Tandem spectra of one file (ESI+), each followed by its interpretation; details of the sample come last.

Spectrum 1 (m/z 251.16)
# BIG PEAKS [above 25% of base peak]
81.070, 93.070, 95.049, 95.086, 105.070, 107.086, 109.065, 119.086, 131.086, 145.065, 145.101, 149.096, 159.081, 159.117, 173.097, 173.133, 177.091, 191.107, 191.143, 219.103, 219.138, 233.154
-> By mass alone: 173.133 C13H17+, 95.086 C7H11+. tR 9.0 min.

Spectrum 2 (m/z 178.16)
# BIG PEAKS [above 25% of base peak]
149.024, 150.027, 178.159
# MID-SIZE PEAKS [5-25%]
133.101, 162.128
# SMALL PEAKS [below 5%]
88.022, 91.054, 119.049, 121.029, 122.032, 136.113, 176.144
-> By mass alone: 162.128 C11H16N+, 133.101 C10H13+. tR 9.0 min.

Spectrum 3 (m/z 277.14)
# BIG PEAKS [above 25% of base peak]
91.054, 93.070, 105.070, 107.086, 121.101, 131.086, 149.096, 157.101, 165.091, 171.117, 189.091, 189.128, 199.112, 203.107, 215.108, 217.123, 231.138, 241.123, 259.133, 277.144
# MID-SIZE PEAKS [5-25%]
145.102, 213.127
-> By mass alone: 165.091 C10H13O2+, 149.096 C10H13O+, 121.101 C9H13+, 107.086 C8H11+, 105.070 C8H9+, 93.070 C7H9+, 91.054 C7H7+. Often a marker: 91.054 (benzyl or tropylium); isomers are possible. tR 9.1 min.

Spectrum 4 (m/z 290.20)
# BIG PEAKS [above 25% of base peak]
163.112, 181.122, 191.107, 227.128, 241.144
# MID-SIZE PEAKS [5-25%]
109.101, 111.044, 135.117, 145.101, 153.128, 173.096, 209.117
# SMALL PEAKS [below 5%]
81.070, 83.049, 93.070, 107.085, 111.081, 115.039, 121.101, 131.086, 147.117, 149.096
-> By mass alone: 153.128 C10H17O+, 109.101 C8H13+. tR 9.1 min.

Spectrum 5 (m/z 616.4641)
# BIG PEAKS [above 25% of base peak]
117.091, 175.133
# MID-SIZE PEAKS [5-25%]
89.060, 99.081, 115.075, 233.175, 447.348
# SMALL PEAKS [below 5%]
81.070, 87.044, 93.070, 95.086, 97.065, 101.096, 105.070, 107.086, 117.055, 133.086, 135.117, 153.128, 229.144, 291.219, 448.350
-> By mass alone: 117.091 C6H13O2+, 115.075 C6H11O2+, 99.081 C6H11O+, 89.060 C4H9O2+. tR 9.1 min.

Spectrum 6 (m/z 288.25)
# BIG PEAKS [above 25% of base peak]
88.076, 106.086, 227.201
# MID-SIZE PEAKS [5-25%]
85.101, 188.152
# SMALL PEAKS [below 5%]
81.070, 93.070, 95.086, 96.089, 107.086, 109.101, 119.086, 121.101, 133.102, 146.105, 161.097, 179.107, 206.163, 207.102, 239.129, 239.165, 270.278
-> By mass alone: 88.076 C4H10NO+, 85.101 C6H13+. tR 9.1 min.

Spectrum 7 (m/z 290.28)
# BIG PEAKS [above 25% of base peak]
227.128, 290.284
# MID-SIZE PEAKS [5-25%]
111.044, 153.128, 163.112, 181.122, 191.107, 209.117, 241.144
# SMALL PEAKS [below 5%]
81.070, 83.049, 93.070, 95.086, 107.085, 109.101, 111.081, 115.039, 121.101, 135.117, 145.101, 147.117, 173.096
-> Not annotated. tR 9.1 min.

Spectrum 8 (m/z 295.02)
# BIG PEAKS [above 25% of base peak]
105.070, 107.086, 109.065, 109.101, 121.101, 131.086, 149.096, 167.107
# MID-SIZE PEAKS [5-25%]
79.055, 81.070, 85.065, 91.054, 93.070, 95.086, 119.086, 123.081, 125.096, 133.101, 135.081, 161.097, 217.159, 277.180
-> By mass alone: 109.065 C7H9O+, 93.070 C7H9+, 91.054 C7H7+, 85.065 C5H9O+, 81.070 C6H9+, 79.055 C6H7+. Often a marker: 91.054 (benzyl or tropylium); isomers are possible. tR 9.2 min.

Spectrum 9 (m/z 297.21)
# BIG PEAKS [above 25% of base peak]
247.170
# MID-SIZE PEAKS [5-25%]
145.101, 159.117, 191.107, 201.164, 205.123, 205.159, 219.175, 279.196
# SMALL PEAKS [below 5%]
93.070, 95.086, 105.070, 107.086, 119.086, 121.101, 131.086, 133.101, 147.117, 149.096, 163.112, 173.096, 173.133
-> Not annotated. tR 9.2 min.

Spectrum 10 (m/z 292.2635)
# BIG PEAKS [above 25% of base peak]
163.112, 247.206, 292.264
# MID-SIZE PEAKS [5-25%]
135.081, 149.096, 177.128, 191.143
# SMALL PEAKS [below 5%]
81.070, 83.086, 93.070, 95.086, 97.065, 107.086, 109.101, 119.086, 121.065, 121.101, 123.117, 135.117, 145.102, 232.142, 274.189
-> By mass alone: 163.112 C11H15O+, 149.096 C10H13O+, 135.081 C9H11O+. tR 9.2 min.

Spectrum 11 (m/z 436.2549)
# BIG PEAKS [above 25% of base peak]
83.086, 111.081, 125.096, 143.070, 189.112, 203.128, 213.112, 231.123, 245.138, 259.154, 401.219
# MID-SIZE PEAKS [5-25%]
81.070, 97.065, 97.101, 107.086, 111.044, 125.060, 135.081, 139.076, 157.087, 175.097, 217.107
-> By mass alone: 157.087 C8H13O3+, 143.070 C7H11O3+, 125.096 C8H13O+, 111.081 C7H11O+, 111.044 C6H7O2+, 107.086 C8H11+, 97.101 C7H13+, 83.086 C6H11+. tR 9.2 min.

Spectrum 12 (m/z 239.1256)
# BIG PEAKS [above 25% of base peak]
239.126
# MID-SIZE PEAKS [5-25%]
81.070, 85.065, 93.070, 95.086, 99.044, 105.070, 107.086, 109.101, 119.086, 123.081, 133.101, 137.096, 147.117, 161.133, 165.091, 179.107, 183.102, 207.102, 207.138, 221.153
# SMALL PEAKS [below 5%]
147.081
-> By mass alone: 165.091 C10H13O2+, 109.101 C8H13+, 99.044 C5H7O2+, 95.086 C7H11+, 85.065 C5H9O+, 81.070 C6H9+. tR 9.2 min.

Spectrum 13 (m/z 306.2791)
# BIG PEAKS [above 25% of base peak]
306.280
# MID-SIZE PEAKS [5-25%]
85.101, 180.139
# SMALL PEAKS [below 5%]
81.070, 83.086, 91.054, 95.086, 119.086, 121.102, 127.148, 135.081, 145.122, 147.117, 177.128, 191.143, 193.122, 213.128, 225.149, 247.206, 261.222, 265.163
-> By mass alone: 147.117 C11H15+, 135.081 C9H11O+, 127.148 C9H19+, 85.101 C6H13+. tR 9.3 min.

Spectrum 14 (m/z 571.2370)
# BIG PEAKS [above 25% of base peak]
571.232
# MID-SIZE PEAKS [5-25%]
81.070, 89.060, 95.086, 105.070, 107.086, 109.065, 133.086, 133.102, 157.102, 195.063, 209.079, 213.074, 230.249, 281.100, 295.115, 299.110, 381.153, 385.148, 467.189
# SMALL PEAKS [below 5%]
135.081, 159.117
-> By mass alone: 133.102 C10H13+, 133.086 C6H13O3+, 109.065 C7H9O+, 107.086 C8H11+, 105.070 C8H9+, 95.086 C7H11+, 89.060 C4H9O2+, 81.070 C6H9+. Often a marker: 133.086 (polyethylene glycol unit), 89.060 (polyethylene glycol unit); isomers are possible. tR 9.3 min.

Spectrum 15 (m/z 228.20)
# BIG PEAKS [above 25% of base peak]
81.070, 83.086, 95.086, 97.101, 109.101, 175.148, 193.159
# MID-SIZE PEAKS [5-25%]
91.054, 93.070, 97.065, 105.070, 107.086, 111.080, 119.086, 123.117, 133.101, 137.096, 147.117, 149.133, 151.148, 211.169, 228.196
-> No annotation. tR 9.3 min.

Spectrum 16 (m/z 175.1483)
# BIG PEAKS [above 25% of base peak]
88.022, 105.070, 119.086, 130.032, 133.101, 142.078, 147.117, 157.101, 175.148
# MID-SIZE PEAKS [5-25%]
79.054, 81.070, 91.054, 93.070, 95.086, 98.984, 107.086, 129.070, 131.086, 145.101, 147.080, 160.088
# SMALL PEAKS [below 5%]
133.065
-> By mass alone: 147.117 C11H15+, 133.101 C10H13+, 119.086 C9H11+, 105.070 C8H9+, 95.086 C7H11+, 93.070 C7H9+, 91.054 C7H7+, 81.070 C6H9+. Often a marker: 91.054 (benzyl or tropylium); isomers are possible. tR 9.4 min.

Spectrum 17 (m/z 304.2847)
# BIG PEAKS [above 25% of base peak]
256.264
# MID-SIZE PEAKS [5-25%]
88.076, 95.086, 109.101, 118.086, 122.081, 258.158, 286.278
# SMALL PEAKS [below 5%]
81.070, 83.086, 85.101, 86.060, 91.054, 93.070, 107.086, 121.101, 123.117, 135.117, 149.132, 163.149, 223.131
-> By mass alone: 122.081 C4H12NO3+, 118.086 C5H12NO2+, 95.086 C7H11+, 88.076 C4H10NO+. tR 9.4 min.

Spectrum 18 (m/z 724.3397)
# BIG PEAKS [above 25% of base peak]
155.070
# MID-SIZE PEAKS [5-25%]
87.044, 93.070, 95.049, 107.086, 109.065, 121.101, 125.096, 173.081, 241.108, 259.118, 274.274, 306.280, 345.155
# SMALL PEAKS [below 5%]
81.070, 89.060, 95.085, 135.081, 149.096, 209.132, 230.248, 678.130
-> By mass alone: 173.081 C8H13O4+, 155.070 C8H11O3+, 125.096 C8H13O+, 121.101 C9H13+, 109.065 C7H9O+, 107.086 C8H11+, 93.070 C7H9+, 87.044 C4H7O2+. tR 9.4 min.

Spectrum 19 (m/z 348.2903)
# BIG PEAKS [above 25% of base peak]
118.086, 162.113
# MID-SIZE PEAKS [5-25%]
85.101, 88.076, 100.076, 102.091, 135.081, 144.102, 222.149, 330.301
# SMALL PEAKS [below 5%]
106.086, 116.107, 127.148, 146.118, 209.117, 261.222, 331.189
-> By mass alone: 144.102 C7H14NO2+, 135.081 C9H11O+, 118.086 C5H12NO2+, 102.091 C5H12NO+, 100.076 C5H10NO+, 88.076 C4H10NO+, 85.101 C6H13+. tR 9.4 min.

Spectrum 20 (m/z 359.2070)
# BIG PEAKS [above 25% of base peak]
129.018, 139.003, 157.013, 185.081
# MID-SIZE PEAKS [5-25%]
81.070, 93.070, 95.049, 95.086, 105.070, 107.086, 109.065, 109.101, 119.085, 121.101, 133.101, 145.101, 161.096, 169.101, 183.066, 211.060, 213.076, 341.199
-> By mass alone: 157.013 C6H5O5+, 145.101 C11H13+, 133.101 C10H13+, 129.018 C5H5O4+, 109.101 C8H13+, 107.086 C8H11+, 95.086 C7H11+, 81.070 C6H9+. tR 9.4 min.

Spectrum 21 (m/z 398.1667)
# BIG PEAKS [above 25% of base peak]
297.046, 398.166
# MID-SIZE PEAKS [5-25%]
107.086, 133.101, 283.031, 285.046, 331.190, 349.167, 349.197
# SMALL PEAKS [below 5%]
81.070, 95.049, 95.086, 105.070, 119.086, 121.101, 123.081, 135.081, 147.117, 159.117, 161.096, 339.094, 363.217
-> By mass alone: 133.101 C10H13+, 107.086 C8H11+. tR 9.4 min.

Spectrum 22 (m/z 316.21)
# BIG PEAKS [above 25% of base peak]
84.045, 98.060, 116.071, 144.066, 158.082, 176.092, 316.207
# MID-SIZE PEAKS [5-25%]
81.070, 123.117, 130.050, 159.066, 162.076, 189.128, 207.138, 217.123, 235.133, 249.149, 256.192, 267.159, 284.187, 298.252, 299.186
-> By mass alone: 123.117 C9H15+, 116.071 C5H10NO2+, 98.060 C5H8NO+, 84.045 C4H6NO+, 81.070 C6H9+. Often a marker: 84.045 (glutamate or glutamine fragment); isomers are possible. tR 9.5 min.

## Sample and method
Source given for the study: environmental samples
MS platform: Q Exactive
Study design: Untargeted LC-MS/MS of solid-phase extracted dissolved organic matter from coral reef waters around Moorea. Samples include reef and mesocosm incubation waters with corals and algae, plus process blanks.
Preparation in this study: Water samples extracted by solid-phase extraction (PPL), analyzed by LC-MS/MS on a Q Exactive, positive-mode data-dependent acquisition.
Setting: coral reef, Moorea
Material: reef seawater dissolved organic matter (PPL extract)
Extract: solid-phase extraction (PPL)
Dataset: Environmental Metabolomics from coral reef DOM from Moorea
